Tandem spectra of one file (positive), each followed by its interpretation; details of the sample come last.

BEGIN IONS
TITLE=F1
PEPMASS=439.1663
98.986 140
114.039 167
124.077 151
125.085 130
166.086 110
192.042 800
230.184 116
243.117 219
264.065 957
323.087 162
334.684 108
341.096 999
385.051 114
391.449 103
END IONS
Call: No formula scored well. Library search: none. Retention time: 501 s. Energy setting: 15.

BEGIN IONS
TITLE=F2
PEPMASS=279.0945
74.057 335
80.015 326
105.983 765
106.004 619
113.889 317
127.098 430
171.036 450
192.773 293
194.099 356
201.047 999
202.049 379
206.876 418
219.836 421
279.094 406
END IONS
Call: Ion formula C18H16OP+; adduct and structure open. This scan alone may not settle the call. Much of the strong signal is not assigned to this ion. Retention time: 505 s. Energy setting: 15.

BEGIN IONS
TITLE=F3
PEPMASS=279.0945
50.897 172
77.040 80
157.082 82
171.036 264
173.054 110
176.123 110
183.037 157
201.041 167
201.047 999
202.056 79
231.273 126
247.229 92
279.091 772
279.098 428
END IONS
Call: [M+H]+ of C18H15OP; best candidate, uncertain: Triphenylphosphine oxide, O=P(c1ccccc1)(c1ccccc1)c1ccccc1. Class: Benzene and substituted derivatives. This scan alone may not settle the call. Confidence 0.57. Retention time: 505 s. Energy setting: 15.
Possible structures for C18H15OP [M+H]+ (probability): Triphenylphosphine oxide, O=P(c1ccccc1)(c1ccccc1)c1ccccc1 (0.57); something else (0.43)
Peak formulas, by exact mass: m/z 279.091 C18H16OP+ (precursor); m/z 201.047 C12H10OP+ (C6H6 lost)

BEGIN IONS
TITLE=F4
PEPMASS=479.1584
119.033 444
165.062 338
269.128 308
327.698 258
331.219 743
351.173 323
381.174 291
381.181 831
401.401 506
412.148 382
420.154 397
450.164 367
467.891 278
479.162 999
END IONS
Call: Precursor loses H3PO4 to 381.181. No formula scored well. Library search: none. Retention time: 506 s. Energy setting: 15.

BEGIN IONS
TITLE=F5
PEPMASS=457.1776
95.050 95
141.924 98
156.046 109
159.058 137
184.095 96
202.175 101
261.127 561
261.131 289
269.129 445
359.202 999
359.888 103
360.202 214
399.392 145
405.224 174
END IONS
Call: Precursor loses H3PO4 to 359.202. No formula scored well. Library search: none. Retention time: 506 s. Energy setting: 15.

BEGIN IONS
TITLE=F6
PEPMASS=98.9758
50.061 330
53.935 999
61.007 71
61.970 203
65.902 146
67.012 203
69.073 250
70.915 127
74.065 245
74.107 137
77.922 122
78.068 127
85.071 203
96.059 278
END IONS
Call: Reads as inorganic or metal-containing ion. This scan alone may not settle the call. Confidence 0.77. Retention time: 508 s. Energy setting: 15.

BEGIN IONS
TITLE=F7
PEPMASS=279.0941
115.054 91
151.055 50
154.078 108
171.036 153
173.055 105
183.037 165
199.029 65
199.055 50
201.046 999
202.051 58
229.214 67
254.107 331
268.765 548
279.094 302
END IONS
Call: Likely Triphenylphosphine oxide, O=P(c1ccccc1)(c1ccccc1)c1ccccc1 (C18H15OP, [M+H]+). Class: Benzene and substituted derivatives. Confidence 0.86. Retention time: 515 s. Energy setting: 15.
Possible structures for C18H15OP [M+H]+ (probability): Triphenylphosphine oxide, O=P(c1ccccc1)(c1ccccc1)c1ccccc1 (0.86); something else (0.14)
Peak formulas, by exact mass: m/z 279.094 C18H16OP+ (precursor); m/z 201.046 C12H10OP+ (C6H6 lost); m/z 199.029 C12H8OP+ (C6H8 lost)

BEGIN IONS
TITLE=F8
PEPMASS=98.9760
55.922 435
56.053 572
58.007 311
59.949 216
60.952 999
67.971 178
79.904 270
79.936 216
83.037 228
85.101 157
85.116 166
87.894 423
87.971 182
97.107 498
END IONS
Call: No formula scored well. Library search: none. Retention time: 521 s. Energy setting: 15.

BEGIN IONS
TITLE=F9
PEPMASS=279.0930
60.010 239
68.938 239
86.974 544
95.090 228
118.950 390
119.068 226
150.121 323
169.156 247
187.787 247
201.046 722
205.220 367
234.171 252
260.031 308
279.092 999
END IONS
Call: Tentatively Triphenylphosphine oxide, O=P(c1ccccc1)(c1ccccc1)c1ccccc1 or a related isomer (C18H15OP, [M+H]+). Much of the strong signal is not assigned to this ion. Retention time: 525 s. Energy setting: 15.

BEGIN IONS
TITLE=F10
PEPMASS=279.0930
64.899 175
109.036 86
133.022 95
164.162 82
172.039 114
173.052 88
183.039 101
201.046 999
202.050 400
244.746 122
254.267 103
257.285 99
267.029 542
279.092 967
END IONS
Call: [M+H]+ of C18H15OP; best candidate, uncertain: Triphenylphosphine oxide, O=P(c1ccccc1)(c1ccccc1)c1ccccc1. Retention time: 526 s. Energy setting: 15.

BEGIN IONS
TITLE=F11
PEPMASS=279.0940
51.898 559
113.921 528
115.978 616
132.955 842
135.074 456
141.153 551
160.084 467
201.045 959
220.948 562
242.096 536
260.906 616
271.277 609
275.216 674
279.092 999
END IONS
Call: Ion formula C18H16OP+; adduct and structure open. This scan alone may not settle the call. Much of the strong signal is not assigned to this ion. Retention time: 536 s. Energy setting: 15.

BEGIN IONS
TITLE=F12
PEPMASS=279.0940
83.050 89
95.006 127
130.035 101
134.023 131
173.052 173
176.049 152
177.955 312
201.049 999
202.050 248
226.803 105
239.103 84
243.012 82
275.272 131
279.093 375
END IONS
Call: Best ion formula, uncertain: C18H16OP+. Much of the strong signal is not assigned to this ion. Retention time: 536 s. Energy setting: 15.

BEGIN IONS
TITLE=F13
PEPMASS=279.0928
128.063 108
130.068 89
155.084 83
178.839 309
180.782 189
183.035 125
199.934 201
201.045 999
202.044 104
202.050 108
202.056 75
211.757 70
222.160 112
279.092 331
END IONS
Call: [M+H]+ of C18H15OP; best candidate, uncertain: Triphenylphosphine oxide, O=P(c1ccccc1)(c1ccccc1)c1ccccc1. Retention time: 548 s. Energy setting: 15.

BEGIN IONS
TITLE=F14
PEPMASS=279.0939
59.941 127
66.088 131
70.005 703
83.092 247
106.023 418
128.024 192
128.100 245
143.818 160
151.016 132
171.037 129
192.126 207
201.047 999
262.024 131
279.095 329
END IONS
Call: Ion formula C18H16OP+; adduct and structure open. This scan alone may not settle the call. Much of the strong signal is not assigned to this ion. Retention time: 561 s. Energy setting: 15.

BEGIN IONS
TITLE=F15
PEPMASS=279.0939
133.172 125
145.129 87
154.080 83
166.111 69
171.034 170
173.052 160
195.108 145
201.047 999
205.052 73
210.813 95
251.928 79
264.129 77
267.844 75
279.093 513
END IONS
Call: [M+H]+ of C18H15OP; best candidate, uncertain: Triphenylphosphine oxide, O=P(c1ccccc1)(c1ccccc1)c1ccccc1. Class: Benzene and substituted derivatives. Confidence 0.58. Retention time: 561 s. Energy setting: 15.
Possible structures for C18H15OP [M+H]+ (probability): Triphenylphosphine oxide, O=P(c1ccccc1)(c1ccccc1)c1ccccc1 (0.58); something else (0.42)
Peak formulas, by exact mass: m/z 279.093 C18H16OP+ (precursor); m/z 201.047 C12H10OP+ (C6H6 lost)

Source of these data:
MS platform: Waters SYNAPT G2-S
